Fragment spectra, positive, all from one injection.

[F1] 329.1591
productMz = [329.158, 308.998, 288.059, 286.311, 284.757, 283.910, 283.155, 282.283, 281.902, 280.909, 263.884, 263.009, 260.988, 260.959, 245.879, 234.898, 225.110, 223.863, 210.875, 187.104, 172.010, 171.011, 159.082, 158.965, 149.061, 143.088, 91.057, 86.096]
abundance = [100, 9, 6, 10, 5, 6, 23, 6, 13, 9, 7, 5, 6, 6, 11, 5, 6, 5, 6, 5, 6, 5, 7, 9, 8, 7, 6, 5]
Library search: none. No formula scored well. Mass differences fit CH2O2 to 283.155. Low-mass fragments fit 86.096 C5H12N+. Often a marker: 86.096 (leucine or isoleucine immonium); isomers are possible. It comes off at 12.4 min.

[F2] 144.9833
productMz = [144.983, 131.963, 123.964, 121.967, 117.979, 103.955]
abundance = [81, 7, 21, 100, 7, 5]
Reads as inorganic or metal-containing ion. It comes off at 12.4 min.

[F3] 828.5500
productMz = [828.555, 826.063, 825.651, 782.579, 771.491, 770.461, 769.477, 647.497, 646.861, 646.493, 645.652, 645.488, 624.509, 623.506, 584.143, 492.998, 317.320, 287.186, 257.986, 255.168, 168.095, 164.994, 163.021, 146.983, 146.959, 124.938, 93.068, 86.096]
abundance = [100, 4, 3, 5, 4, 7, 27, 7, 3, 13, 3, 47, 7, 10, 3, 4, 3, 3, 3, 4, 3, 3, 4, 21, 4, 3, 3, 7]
Ion formula probably C46H80NNaO8P+. It comes off at 12.6 min.
Peak formulas, by exact mass: 828.555 = C46H80NNaO8P+ (precursor); 164.994 = C2H7NaO5P+; 146.983 = C2H5NaO4P+

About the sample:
Source: Mus musculus
Instrument: Bruker impact HD (Q-TOF)
Material: maternal brain
Time: embryonic day 17.5
Study: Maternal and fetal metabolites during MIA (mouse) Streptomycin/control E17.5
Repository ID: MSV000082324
